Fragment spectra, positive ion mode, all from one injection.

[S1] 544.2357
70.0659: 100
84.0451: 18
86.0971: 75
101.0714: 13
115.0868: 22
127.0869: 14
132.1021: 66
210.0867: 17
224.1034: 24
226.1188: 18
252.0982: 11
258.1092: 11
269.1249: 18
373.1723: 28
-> Fragments with one fitting formula: 132.1021 C6H14NO2+, 127.0869 C6H11N2O+, 115.0868 C5H11N2O+, 101.0714 C4H9N2O+, 86.0971 C5H12N+, 84.0451 C4H6NO+. Commonly read as 86.0971 (leucine or isoleucine immonium), 84.0451 (glutamate or glutamine fragment), though other structures fit. Formula: undetermined. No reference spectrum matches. Elutes at 2.1 min.

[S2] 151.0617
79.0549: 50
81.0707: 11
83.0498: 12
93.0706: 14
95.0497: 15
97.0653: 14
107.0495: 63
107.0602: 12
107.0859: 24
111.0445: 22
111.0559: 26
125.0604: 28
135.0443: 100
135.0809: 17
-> Best ion formula, uncertain: C5H12NO2S+. What was isolated is the M+1 isotope of that ion. Elutes at 1.6 min.

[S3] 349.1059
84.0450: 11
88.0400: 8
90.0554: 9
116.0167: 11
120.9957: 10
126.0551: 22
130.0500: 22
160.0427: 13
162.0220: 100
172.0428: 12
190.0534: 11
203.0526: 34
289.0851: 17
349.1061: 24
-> Losses from the precursor: C2H4O2 to 289.0851. Fragments with one fitting formula: 130.0500 C5H8NO3+, 126.0551 C6H8NO2+, 90.0554 C3H8NO2+, 88.0400 C3H6NO2+, 84.0450 C4H6NO+. Formula candidates: C13H21N2O7S+ (score 0.21, explains 86%). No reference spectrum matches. Elutes at 1.4 min.

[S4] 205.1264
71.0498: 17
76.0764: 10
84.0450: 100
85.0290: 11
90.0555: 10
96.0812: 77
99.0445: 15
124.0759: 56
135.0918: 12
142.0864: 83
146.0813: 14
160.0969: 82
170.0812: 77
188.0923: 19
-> The ion is C9H18NO4+. What was isolated is the M+1 isotope of that ion. Elutes at 1.3 min.

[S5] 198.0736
70.0657: 6 [C4H8N+]
83.0862: 11 [C6H11+]
95.0610: 5
97.1016: 5
126.0551: 5 [C6H8NO2+ (loss of CH5NaO2)]
139.0155: 4
152.0705: 6
152.1070: 12
154.0503: 7
156.1748: 13
168.0635: 9 [C6H11NNaO3+ (loss of CH2O)]
180.0637: 17 [C7H11NNaO3+ (loss of H2O)]
180.1017: 5
198.0740: 100 [C7H13NNaO4+ precursor]
-> Best ion formula, uncertain: C7H13NNaO4+. Elutes at 1.4 min.
Possible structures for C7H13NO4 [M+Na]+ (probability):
- 2-aminoheptanedioic acid, NC(CCCCC(=O)O)C(=O)O 0.10
- none of these 0.90

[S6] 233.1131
72.0815: 47 [C4H10N+]
84.0450: 11 [C4H6NO+]
84.0814: 12 [C5H10N+]
96.0449: 14 [C5H6NO+]
98.0605: 12 [C5H8NO+]
114.0553: 11 [C5H8NO2+]
116.0709: 16 [C5H10NO2+]
138.0551: 12 [C7H8NO2+ (loss of C2H9NO3)]
142.0500: 26 [C6H8NO3+ (loss of C3H9NO2)]
144.0657: 100 [C6H10NO3+ (loss of C3H7NO2)]
156.0656: 31 [C7H10NO3+ (loss of C2H7NO2)]
184.0606: 45 [C8H10NO4+ (loss of CH7NO)]
187.1077: 12 [C8H15N2O3+ (loss of CH2O2)]
233.1132: 21 [C9H17N2O5+ precursor]
-> Likely formula C9H16N2O5 ([M+H]+, ion C9H17N2O5+). Elutes at 1.3 min.

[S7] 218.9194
80.9484: 2
82.9455: 100 [CHCl2+]
86.9935: 4
90.9772: 25
159.0505: 40
177.0611: 21
202.0562: 2
-> Best ion formula, uncertain: C3HCl2F3NaO2+. Elutes at 1.1 min.
Possible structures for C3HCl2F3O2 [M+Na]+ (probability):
- dichloromethyl 2,2,2-trifluoroacetate, O=C(OC(Cl)Cl)C(F)(F)F 0.36
- none of these 0.64

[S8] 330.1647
70.0658: 100 [C4H8N+]
72.0815: 18 [C4H10N+]
84.0450: 5 [C4H6NO+]
98.0968: 4
114.1029: 6 [C5H12N3+]
169.1336: 55 [C9H17N2O+]
197.1286: 26 [C10H17N2O2+]
233.1135: 6 [C9H17N2O5+ (loss of C5H7NO)]
251.1505: 3
286.1870: 5
330.1679: 14 [C14H24N3O6+ precursor]
-> Likely Pro-Val-Asp, CC(C)C(NC(=O)C1CCCN1)C(=O)NC(CC(=O)O)C(=O)O or a close isomer (C14H23N3O6, [M+H]+). Elutes at 1.8 min.
Possible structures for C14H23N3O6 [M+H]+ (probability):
- Pro-Val-Asp, CC(C)C(NC(=O)C1CCCN1)C(=O)NC(CC(=O)O)C(=O)O 0.72
- none of these 0.28

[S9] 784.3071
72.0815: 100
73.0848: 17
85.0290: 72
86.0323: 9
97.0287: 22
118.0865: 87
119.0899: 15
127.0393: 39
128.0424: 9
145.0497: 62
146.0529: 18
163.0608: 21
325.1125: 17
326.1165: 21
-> Fragments with one fitting formula: 163.0608 C6H11O5+, 145.0497 C6H9O4+, 127.0393 C6H7O3+, 118.0865 C5H12NO2+, 97.0287 C5H5O2+, 85.0290 C4H5O2+. Commonly read as 163.0608 (hexose oxonium), though other structures fit. Formula: undetermined. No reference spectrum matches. Elutes at 1.4 min.

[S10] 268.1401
84.0814: 10 [C5H10N+]
85.0847: 6
86.0970: 21 [C5H12N+]
96.0450: 3
130.0866: 4
131.0900: 3
132.1020: 16 [C6H14NO2+]
136.0618: 14 [C5H6N5+]
137.0459: 100 [C5H5N4O+]
172.9523: 2
197.0561: 4
268.1378: 29
-> Likely formula C11H17N5O3 ([M+H]+, ion C11H18N5O3+). Likely class: Carboxylic acids and derivatives. Elutes at 1.9 min.

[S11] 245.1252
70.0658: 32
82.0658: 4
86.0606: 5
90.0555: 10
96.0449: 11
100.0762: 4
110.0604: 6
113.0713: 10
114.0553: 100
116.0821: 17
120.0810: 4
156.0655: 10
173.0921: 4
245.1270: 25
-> Losses from the precursor: C5H7NO3 to 116.0821. Fragments with one fitting formula: 156.0655 C7H10NO3+, 116.0821 C4H10N3O+, 114.0553 C5H8NO2+, 113.0713 C5H9N2O+, 110.0604 C6H8NO+, 96.0449 C5H6NO+, 90.0555 C3H8NO2+. Formula: undetermined. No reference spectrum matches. Elutes at 1.5 min.

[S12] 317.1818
72.0815: 12 [C4H10N+]
84.0450: 19 [C4H6NO+]
86.0970: 100 [C5H12N+]
102.0552: 7 [C4H8NO2+]
130.0500: 14 [C5H8NO3+]
136.0760: 7 [C8H10NO+]
137.0458: 21 [C5H5N4O+]
147.0765: 9 [C5H11N2O3+]
158.0926: 37 [C6H12N3O2+]
172.9525: 7
187.0715: 28 [C7H11N2O4+]
204.0978: 7 [C7H14N3O4+]
215.1396: 23 [C10H19N2O3+]
243.1343: 19 [C11H19N2O4+ (loss of C2H6N2O)]
-> Likely formula C13H24N4O5 ([M+H]+, ion C13H25N4O5+). Elutes at 2.0 min.
Possible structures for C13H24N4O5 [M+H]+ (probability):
- Leu-Gly-Gln, CC(C)CC(N)C(=O)NCC(=O)NC(CCC(N)=O)C(=O)O 0.15
- Ile-Gly-Gln, CCC(C)C(N)C(=O)NCC(=O)NC(CCC(N)=O)C(=O)O 0.09
- Leu-Gln-Gly, CC(C)CC(N)C(=O)NC(CCC(N)=O)C(=O)NCC(=O)O 0.05
- Gly-Ile-Gln, CCC(C)C(NC(=O)CN)C(=O)NC(CCC(N)=O)C(=O)O 0.04
- none of these 0.67

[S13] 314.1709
70.0659: 79 [C4H8N+]
72.0815: 59 [C4H10N+]
84.0451: 29 [C4H6NO+]
84.0814: 23 [C5H10N+]
102.0553: 22 [C4H8NO2+]
113.0212: 21
116.0709: 100 [C5H10NO2+]
130.0501: 50 [C5H8NO3+]
154.0863: 27 [C8H12NO2+]
155.0816: 20 [C7H11N2O2+]
208.0582: 32
217.0821: 51 [C8H13N2O5+ (loss of C6H11N)]
226.0683: 28
298.0903: 33
-> Best ion formula, uncertain: C14H24N3O5+. Elutes at 1.8 min.
Possible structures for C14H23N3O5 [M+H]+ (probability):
- Pro-Thr-Pro, CC(O)C(NC(=O)C1CCCN1)C(=O)N1CCCC1C(=O)O 0.22
- none of these 0.78

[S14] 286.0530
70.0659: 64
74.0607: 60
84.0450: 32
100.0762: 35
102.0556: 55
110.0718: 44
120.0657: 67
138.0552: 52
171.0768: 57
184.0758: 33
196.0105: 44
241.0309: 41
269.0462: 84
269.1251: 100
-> Fragments with one fitting formula: 120.0657 C4H10NO3+, 102.0556 C4H8NO2+, 100.0762 C5H10NO+, 84.0450 C4H6NO+. Commonly read as 84.0450 (glutamate or glutamine fragment), though other structures fit. Formula: undetermined. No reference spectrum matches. Elutes at 1.4 min.

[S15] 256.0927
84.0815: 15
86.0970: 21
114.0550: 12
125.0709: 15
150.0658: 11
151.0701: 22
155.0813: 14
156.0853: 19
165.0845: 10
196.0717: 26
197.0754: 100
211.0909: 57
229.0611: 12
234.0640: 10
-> The ion is C10H14N3O5+. This scan alone may not settle the call. Much of the strong signal is not assigned to this ion. Elutes at 1.9 min.

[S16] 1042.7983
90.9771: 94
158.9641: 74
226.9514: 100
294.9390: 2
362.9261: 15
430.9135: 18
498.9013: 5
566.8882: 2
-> Reads as salt cluster ion (C15H11O26F6Na14+). Elutes at 1.0 min.

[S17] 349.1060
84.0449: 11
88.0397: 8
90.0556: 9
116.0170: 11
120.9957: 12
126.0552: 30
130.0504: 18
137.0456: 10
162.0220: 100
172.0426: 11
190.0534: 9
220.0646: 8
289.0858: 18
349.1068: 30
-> Losses from the precursor: C2H4O2 to 289.0858. Fragments with one fitting formula: 137.0456 C5H5N4O+, 130.0504 C5H8NO3+, 126.0552 C6H8NO2+, 90.0556 C3H8NO2+, 88.0397 C3H6NO2+, 84.0449 C4H6NO+. Formula candidates: C13H21N2O7S+ (score 0.18, explains 86%). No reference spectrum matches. Elutes at 0.6 min.

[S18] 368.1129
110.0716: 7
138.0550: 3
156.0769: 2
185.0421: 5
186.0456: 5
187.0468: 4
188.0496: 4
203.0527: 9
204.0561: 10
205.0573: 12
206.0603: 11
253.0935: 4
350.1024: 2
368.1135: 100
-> Losses from the precursor: H2O to 350.1024, C6H10O5 to 206.0603, C6H12O6 to 188.0496. Fragments with one fitting formula: 156.0769 C6H10N3O2+, 138.0550 C7H8NO2+, 110.0716 C5H8N3+. Commonly read as 110.0716 (histidine immonium), though other structures fit. Formula: undetermined. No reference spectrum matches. Elutes at 1.2 min.

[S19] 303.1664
70.0658: 54 [C4H8N+]
72.0815: 100 [C4H10N+]
84.0449: 46 [C4H6NO+]
84.0814: 45 [C5H10N+]
128.0710: 47 [C6H10NO2+]
129.1024: 27 [C6H13N2O+]
130.0501: 99 [C5H8NO3+]
142.0860: 33 [C7H12NO2+]
147.0764: 92 [C5H11N2O3+]
170.0448: 61 [C7H8NO4+]
187.0715: 43 [C7H11N2O4+]
204.0980: 76 [C7H14N3O4+ (loss of C5H9NO)]
285.1557: 42 [C12H21N4O4+ (loss of H2O)]
303.1663: 68 [C12H23N4O5+ precursor]
-> [M+H]+ of C12H22N4O5; a weak lead is Val-Gly-Gln, CC(C)C(N)C(=O)NCC(=O)NC(CCC(N)=O)C(=O)O or something close to it. Elutes at 1.7 min.
Possible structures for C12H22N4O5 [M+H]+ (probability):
- Val-Gly-Gln, CC(C)C(N)C(=O)NCC(=O)NC(CCC(N)=O)C(=O)O 0.65
- Gly-Val-Gln, CC(C)C(NC(=O)CN)C(=O)NC(CCC(N)=O)C(=O)O 0.03
- none of these 0.32

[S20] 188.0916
71.0499: 30 [C4H7O+]
72.0451: 7 [C3H6NO+]
82.0658: 3
90.0555: 14 [C3H8NO2+ (loss of C5H6O2)]
100.0761: 10 [C5H10NO+ (loss of C3H4O3)]
124.0760: 3
128.0708: 100 [C6H10NO2+ (loss of C2H4O2)]
142.0864: 8 [C7H12NO2+ (loss of CH2O2)]
146.0811: 4
160.0969: 4 [C7H14NO3+ (loss of CO)]
170.0813: 8 [C8H12NO3+ (loss of H2O)]
188.0915: 15 [C8H14NO4+ precursor]
-> Likely formula C8H13NO4 ([M+H]+, ion C8H14NO4+). Elutes at 1.5 min.

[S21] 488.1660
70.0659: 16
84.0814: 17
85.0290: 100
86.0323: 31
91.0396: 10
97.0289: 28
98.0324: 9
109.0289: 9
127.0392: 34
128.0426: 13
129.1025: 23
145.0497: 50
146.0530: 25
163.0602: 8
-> Fragments with one fitting formula: 163.0602 C6H11O5+, 145.0497 C6H9O4+, 129.1025 C6H13N2O+, 127.0392 C6H7O3+, 109.0289 C6H5O2+, 97.0289 C5H5O2+, 91.0396 C3H7O3+, 85.0290 C4H5O2+, 84.0814 C5H10N+. Commonly read as 84.0814 (lysine or pipecolate immonium), though other structures fit. Formula: undetermined. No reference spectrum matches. Elutes at 1.3 min.

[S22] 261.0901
85.0290: 10 [C4H5O2+]
90.0555: 5 [C3H8NO2+]
97.0289: 4 [C5H5O2+]
98.0063: 3
98.9846: 32
99.0268: 2
100.0220: 9 [C4H6NS+]
126.0374: 91 [C6H8NS+]
127.0392: 3
128.0532: 2
145.0496: 3
172.0427: 100 [C7H10NO2S+ (loss of C3H7NO2)]
261.0905: 34 [C10H17N2O4S+ precursor]
-> Best ion formula, uncertain: C10H17N2O4S+. Elutes at 1.5 min.

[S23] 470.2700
70.0662: 13 [C4H8N+]
72.0814: 28 [C4H10N+]
81.0343: 12 [C5H5O+]
84.0814: 57 [C5H10N+]
98.0970: 24 [C6H12N+]
112.1124: 45 [C7H14N+]
129.1390: 32 [C7H17N2+]
185.1299: 15 [C9H17N2O2+]
204.1241: 11 [C9H18NO4+]
216.1242: 13 [C10H18NO4+]
221.1506: 14 [C9H21N2O4+]
378.1765: 17 [C16H28NO9+ (loss of C3H12N2O)]
383.2022: 16 [C15H31N2O9+ (loss of C4H9NO)]
470.2715: 100 [C19H40N3O10+ precursor]
-> Likely formula C19H39N3O10 ([M+H]+, ion C19H40N3O10+). Likely class: Organooxygen compounds. Elutes at 0.9 min.
Possible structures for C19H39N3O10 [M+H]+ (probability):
- O=C(CNCCCCNCCCNCC(=O)C(O)C(O)C(O)CO)C(O)C(O)C(O)CO 0.11
- NCCCNCCCCNCC(=O)C(O)C(OC1OC(CO)C(O)C(O)C1O)C(O)CO (in silico) 0.03
- none of these 0.86

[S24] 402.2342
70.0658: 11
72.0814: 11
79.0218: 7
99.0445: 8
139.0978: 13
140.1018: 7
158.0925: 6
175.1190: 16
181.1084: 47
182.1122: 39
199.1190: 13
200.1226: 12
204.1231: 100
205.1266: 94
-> Fragments with one fitting formula: 158.0925 C6H12N3O2+, 139.0978 C6H11N4+, 99.0445 C5H7O2+, 72.0814 C4H10N+. Formula: undetermined. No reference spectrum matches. Elutes at 1.3 min.

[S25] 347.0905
84.0450: 33 [C4H6NO+]
86.0970: 15 [C5H12N+]
88.0399: 12 [C3H6NO2+]
90.0555: 18 [C3H8NO2+]
116.0169: 10 [C4H6NOS+]
126.0374: 21 [C6H8NS+]
126.0552: 32 [C6H8NO2+]
130.0500: 76 [C5H8NO3+]
160.0425: 12 [C6H10NO2S+]
162.0220: 100 [C5H8NO3S+]
172.0427: 36 [C7H10NO2S+]
190.0533: 32 [C7H12NO3S+]
232.0638: 11 [C9H14NO4S+]
289.0853: 19 [C11H17N2O5S+ (loss of C2H2O2)]
-> Best ion formula, uncertain: C13H19N2O7S+. Elutes at 2.0 min.

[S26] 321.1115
84.0811: 6 [C5H10N+]
90.0557: 34 [C3H8NO2+]
98.0065: 6 [C4H4NS+]
101.0061: 13 [C4H5OS+]
126.0375: 70 [C6H8NS+]
130.0502: 6 [C5H8NO3+]
144.0479: 23 [C6H10NOS+]
160.0428: 17 [C6H10NO2S+]
162.0222: 71 [C5H8NO3S+]
172.0427: 100 [C7H10NO2S+]
186.0585: 9 [C8H12NO2S+]
190.0534: 98 [C7H12NO3S+]
214.0535: 8 [C9H12NO3S+]
232.0647: 19 [C9H14NO4S+ (loss of C3H7NO2)]
-> Likely formula C12H20N2O6S ([M+H]+, ion C12H21N2O6S+). Elutes at 1.5 min.

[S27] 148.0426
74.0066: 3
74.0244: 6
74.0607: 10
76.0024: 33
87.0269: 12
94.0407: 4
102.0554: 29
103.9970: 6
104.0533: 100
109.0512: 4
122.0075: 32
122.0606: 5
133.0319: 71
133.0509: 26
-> Likely formula C5H9NO2S ([M+H]+, ion C5H10NO2S+). Elutes at 1.8 min.

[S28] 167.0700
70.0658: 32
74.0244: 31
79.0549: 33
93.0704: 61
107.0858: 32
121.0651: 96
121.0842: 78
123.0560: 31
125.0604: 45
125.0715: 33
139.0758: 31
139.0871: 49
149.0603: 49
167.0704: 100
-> Losses from the precursor: H2O to 149.0603, C2H2O to 125.0604, CH2O2 to 121.0651, C2H2O3 to 93.0704. Fragments with one fitting formula: 139.0758 C8H11O2+, 125.0715 C6H9N2O+, 125.0604 C7H9O2+, 123.0560 C6H7N2O+, 121.0651 C8H9O+, 107.0858 C8H11+, 93.0704 C7H9+, 79.0549 C6H7+. Formula: undetermined. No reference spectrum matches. Elutes at 1.4 min.

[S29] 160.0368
70.0658: 2
80.0501: 3
81.0705: 3
83.0497: 7 [C5H7O+ (loss of C2NNaO)]
101.0601: 41
114.0916: 4
116.0473: 100 [C6H7NNa+ (loss of CO2)]
124.0759: 7
142.0863: 3
160.0369: 15 [C7H7NNaO2+ precursor]
-> Likely formula C7H7NO2 ([M+Na]+, ion C7H7NNaO2+). Elutes at 1.2 min.
Possible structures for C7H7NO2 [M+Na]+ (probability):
- 2-Pyridylacetic acid, O=C(O)Cc1ccccn1 0.07
- phenylcarbamic acid, O=C(O)Nc1ccccc1 0.05
- none of these 0.88

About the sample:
Organism: Streptomyces clavuligerus
MS platform: Q Exactive
Sample metadata: genotype: wild type; extract: PBS; medium: SY
Project: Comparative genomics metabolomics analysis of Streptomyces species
